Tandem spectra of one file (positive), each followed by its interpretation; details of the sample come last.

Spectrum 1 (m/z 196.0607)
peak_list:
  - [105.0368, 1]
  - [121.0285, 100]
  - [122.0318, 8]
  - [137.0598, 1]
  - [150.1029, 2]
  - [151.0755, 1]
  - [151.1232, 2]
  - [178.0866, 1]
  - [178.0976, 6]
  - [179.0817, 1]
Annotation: The ion is C9H10NO4+. A better scan would help confirm this. Estimated probability 0.98. Retention time: 238 s. CE 35.
Fragment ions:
  121.0285: C7H5O2+ loss of C2H5NO2

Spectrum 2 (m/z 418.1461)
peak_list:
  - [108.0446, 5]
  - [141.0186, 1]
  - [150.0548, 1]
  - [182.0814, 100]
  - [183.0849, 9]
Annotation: Ion formula probably C16H24N3O10+. Estimated probability 0.56. Retention time: 238 s. CE 35.
Fragment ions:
  182.0814: C9H12NO3+
  108.0446: C6H6NO+

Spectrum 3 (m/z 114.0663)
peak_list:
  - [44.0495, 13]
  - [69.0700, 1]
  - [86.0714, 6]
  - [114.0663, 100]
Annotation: C4H8N3O+; most likely C4H7N3O as [M+H]+. No structure assigned. Estimated probability 0.85. Retention time: 238 s. CE 35.
Possible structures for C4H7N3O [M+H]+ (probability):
  Creatinine, CN1CC(=O)NC1=N, p=0.30
  something else, p=0.70
Fragment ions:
  114.0663: C4H8N3O+ (precursor)
  86.0714: C3H8N3+ loss of CO
  44.0495: C2H6N+ loss of C2H2N2O

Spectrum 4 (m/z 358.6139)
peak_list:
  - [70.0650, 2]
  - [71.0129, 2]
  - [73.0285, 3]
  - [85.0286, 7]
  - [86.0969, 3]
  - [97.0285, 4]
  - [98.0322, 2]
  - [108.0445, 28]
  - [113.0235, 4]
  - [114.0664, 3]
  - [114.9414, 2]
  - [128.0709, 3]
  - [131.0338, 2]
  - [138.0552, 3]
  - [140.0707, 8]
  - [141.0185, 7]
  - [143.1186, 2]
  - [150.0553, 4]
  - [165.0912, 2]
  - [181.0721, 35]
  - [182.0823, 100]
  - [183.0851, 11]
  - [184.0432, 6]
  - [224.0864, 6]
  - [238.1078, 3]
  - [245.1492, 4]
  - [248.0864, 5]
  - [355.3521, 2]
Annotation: Fragments with one fitting formula: 141.0185 C6H5O4+, 140.0707 C7H10NO2+, 108.0445 C6H6NO+, 85.0286 C4H5O2+. No confident formula. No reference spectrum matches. Retention time: 239 s. CE 35.

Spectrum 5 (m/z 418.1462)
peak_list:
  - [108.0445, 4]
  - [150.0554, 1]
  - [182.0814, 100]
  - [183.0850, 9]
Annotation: Ion formula probably C16H24N3O10+. Estimated probability 0.56. Retention time: 239 s. CE 35.
Fragment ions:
  182.0814: C9H12NO3+
  108.0445: C6H6NO+

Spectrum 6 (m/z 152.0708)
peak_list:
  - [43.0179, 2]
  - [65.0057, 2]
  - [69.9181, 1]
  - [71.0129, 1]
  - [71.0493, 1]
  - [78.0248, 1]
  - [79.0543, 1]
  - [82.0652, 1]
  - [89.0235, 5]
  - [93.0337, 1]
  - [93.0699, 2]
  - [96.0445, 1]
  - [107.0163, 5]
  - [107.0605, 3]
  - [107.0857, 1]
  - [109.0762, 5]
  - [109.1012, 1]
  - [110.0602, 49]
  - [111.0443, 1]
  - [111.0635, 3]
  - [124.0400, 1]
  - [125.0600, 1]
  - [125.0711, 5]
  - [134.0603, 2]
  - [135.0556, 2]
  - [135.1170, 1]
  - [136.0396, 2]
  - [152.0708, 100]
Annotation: The ion is C8H10NO2+. A better scan would help confirm this. Estimated probability 0.98. Retention time: 240 s. CE 35.
Possible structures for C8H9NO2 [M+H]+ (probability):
  Acetaminophen, CC(=O)Nc1ccc(O)cc1, p=0.09
  N-[(E)-2-(furan-3-yl)ethenyl]acetamide, CC(=O)NC=Cc1ccoc1, p=0.05
  3-Acetamidophenol, CC(=O)Nc1cccc(O)c1, p=0.05
  something else, p=0.81
Fragment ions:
  152.0708: C8H10NO2+ (precursor)
  136.0396: C7H6NO2+ loss of CH4
  110.0602: C6H8NO+ loss of C2H2O

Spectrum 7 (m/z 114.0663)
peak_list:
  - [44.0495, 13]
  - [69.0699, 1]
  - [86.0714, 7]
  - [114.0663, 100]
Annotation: C4H8N3O+; most likely C4H7N3O as [M+H]+. No structure assigned. Estimated probability 0.85. Retention time: 240 s. CE 35.
Possible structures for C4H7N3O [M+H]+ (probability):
  Creatinine, CN1CC(=O)NC1=N, p=0.30
  something else, p=0.70
Fragment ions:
  114.0663: C4H8N3O+ (precursor)
  86.0714: C3H8N3+ loss of CO
  44.0495: C2H6N+ loss of C2H2N2O

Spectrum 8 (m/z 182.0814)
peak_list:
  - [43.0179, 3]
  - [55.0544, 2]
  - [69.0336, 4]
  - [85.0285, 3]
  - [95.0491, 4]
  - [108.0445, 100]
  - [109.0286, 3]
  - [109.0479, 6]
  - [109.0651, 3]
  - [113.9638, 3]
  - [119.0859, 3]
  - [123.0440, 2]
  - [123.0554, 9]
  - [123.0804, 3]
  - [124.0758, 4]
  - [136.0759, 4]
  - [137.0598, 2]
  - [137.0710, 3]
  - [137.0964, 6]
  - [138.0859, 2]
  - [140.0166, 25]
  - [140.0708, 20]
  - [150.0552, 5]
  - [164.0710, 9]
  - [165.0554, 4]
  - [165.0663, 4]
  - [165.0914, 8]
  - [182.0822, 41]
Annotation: C9H12NO3+; most likely C9H11NO3 as [M+H]+. No structure assigned. Estimated probability 0.77. Retention time: 240 s. CE 35.
Fragment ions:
  182.0822: C9H12NO3+ (precursor)
  164.0710: C9H10NO2+ loss of H2O
  150.0552: C8H8NO2+ loss of CH4O
  140.0708: C7H10NO2+ loss of C2H2O
  124.0758: C7H10NO+ loss of C2H2O2
  108.0445: C6H6NO+ loss of C3H6O2

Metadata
Acquired on: Thermo Orbitrap Exploris 480
Study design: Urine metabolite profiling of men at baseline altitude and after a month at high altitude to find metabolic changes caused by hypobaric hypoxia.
Sample: run type: pooled QC; chromatography: Reversed phase; ACQUITY UPLC HSS C18 (100 x 2.1mm,1.8um); material: Urine; sample source: Solvent Mixture
Project: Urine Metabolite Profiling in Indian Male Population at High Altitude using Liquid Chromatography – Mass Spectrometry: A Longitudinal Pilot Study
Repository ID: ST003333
